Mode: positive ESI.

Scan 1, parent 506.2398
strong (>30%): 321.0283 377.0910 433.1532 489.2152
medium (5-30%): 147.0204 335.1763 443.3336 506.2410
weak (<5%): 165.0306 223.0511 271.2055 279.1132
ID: Likely formula C23H38O7P2 ([M+NH4]+, ion C23H42NO7P2+). Elutes at 2.1 min.
Possible structures for C23H38O7P2 [M+NH4]+ (probability): CC(C)(C)c1cc(C(C)(C)C)c(OP2OCC3(CO2)COP(=O)(O)OC3)c(C(C)(C)C)c1 (in silico) 18%; not listed 82%
Fragment ions: 147.0204 C5H8O3P+; 321.0283 C11H15O7P2+ (loss of C12H27N); 335.1763 C19H28O3P+ (loss of C4H14NO4P); 377.0910 C15H23O7P2+ (loss of C8H19N); 433.1532 C19H31O7P2+ (loss of C4H11N); 489.2152 C23H39O7P2+ (loss of NH3); 506.2410 precursor

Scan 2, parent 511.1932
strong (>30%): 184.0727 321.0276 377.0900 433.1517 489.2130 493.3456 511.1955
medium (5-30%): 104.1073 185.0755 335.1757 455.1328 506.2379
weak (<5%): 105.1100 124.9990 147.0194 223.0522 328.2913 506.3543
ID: Mass differences fit C4H8 to 455.1328. Low-mass fragments fit 104.1073 C5H14NO+. No confident formula. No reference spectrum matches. Elutes at 2.1 min.

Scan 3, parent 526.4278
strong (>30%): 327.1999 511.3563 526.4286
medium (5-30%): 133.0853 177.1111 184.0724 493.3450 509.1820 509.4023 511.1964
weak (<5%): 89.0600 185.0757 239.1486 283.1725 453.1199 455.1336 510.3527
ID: Likely formula C27H56O8 ([M+NH4]+, ion C27H60NO8+). Elutes at 2.1 min.

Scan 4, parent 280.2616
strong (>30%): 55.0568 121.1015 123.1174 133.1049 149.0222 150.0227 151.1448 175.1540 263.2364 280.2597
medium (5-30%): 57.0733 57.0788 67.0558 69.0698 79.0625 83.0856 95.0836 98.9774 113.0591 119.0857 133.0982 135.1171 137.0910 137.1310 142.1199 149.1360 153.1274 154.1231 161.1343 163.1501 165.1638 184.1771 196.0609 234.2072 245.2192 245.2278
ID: Mass differences fit NH3 to 263.2364. Low-mass fragments fit 165.1638 C12H21+, 153.1274 C10H17O+, 83.0856 C6H11+, 69.0698 C5H9+. No confident formula. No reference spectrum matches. Elutes at 2.2 min.

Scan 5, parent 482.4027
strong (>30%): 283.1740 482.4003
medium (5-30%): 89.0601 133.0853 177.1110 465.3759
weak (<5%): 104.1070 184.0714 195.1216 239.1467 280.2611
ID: Mass differences fit NH3 to 465.3759. Low-mass fragments fit 89.0601 C4H9O2+. No confident formula. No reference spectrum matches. Elutes at 2.2 min.

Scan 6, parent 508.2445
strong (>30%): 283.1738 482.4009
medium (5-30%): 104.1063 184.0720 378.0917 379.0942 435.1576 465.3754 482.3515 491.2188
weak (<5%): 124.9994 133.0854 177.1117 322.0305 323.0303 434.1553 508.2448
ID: Mass differences fit NH3 to 491.2188. Low-mass fragments fit 104.1063 C5H14NO+. No confident formula. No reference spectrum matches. Elutes at 2.2 min.

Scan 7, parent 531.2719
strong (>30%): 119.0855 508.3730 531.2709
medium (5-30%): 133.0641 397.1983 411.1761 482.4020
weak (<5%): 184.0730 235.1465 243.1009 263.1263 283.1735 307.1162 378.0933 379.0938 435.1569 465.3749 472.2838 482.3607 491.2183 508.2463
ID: Best ion formula, uncertain: C33H39O6+. This ion alone may not settle the call. Elutes at 2.2 min.
Fragment ions: 119.0855 C9H11+; 133.0641 C9H9O+; 235.1465 C18H19+; 263.1263 C15H19O4+; 307.1162 C16H19O6+; 397.1983 C24H29O5+ (loss of C9H10O); 531.2709 precursor

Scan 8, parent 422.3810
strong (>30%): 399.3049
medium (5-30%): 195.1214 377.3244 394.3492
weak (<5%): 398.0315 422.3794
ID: Best ion formula, uncertain: C23H52NO5+. This scan alone may not settle the call. Much of the strong signal is not assigned to this ion. Elutes at 2.2 min.

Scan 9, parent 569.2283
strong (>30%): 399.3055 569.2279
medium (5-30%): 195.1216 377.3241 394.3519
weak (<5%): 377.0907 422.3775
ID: Best ion formula, uncertain: C33H38KO6+. This ion alone may not settle the call. Much of the strong signal is not assigned to this ion. Elutes at 2.2 min.

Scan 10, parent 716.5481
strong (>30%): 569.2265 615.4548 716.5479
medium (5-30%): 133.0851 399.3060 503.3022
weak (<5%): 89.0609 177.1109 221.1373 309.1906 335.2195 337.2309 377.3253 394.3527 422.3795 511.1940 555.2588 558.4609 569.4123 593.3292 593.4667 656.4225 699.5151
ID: Best ion formula, uncertain: C36H78NO12+. This scan alone may not settle the call. Elutes at 2.2 min.

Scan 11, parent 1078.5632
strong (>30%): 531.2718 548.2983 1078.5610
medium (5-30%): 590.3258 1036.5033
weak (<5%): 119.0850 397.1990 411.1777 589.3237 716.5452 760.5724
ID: Best ion formula, uncertain: C66H80NO12+. This ion alone may not settle the call. Much of the strong signal is not assigned to this ion. Elutes at 2.2 min.

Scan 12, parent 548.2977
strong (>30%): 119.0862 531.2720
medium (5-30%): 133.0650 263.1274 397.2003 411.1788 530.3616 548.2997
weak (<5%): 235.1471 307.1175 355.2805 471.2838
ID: Likely formula C33H38O6 ([M+NH4]+, ion C33H42NO6+). Elutes at 2.3 min.
Fragment ions: 119.0862 C9H11+; 133.0650 C9H9O+; 263.1274 C15H19O4+; 307.1175 C16H19O6+; 397.2003 C24H29O5+ (loss of C9H13NO); 411.1788 C24H27O6+ (loss of C9H15N); 531.2720 C33H39O6+ (loss of NH3); 548.2997 precursor

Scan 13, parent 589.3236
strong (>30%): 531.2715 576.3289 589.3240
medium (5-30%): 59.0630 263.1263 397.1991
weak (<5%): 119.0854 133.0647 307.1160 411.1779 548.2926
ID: Best ion formula, uncertain: C35H45N2O6+. This ion alone may not settle the call. Elutes at 2.3 min.
Fragment ions: 119.0854 C9H11+; 263.1263 C15H19O4+; 397.1991 C24H29O5+ (loss of C11H16N2O); 411.1779 C24H27O6+ (loss of C11H18N2); 531.2715 C33H39O6+ (loss of C2H6N2); 589.3240 precursor

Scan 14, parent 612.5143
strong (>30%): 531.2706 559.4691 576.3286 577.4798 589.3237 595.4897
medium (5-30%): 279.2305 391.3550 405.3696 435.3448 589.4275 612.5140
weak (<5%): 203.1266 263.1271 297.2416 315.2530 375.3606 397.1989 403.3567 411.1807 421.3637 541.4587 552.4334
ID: Likely formula C36H66O6 ([M+NH4]+, ion C36H70NO6+). Much of the strong signal is not assigned to this ion. Elutes at 2.3 min.

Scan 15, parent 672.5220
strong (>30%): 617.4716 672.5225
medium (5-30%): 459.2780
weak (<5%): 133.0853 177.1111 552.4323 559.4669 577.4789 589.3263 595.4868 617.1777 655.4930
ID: Likely formula C34H70O11 ([M+NH4]+, ion C34H74NO11+). Elutes at 2.3 min.

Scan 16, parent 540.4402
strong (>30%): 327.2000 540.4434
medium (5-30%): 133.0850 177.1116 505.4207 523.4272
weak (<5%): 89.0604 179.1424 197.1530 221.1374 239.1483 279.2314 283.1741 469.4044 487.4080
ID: Likely formula C28H58O8 ([M+NH4]+, ion C28H62NO8+). Elutes at 2.3 min.
Possible structures for C28H58O8 [M+NH4]+ (probability): CCCCCCCCCCCCCCOCCOCCOCCOCCOCCOCCOCCO 26%; CCCCCCCCCCCCC(C)OCCOCCOCCOCCOCCOCCOCCO (in silico) 6%; not listed 68%
Fragment ions: 239.1483 C10H23O6+; 283.1741 C12H27O7+; 327.2000 C14H31O8+; 540.4434 precursor

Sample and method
Organism: Homo sapiens
Sample: material: plasma
Study: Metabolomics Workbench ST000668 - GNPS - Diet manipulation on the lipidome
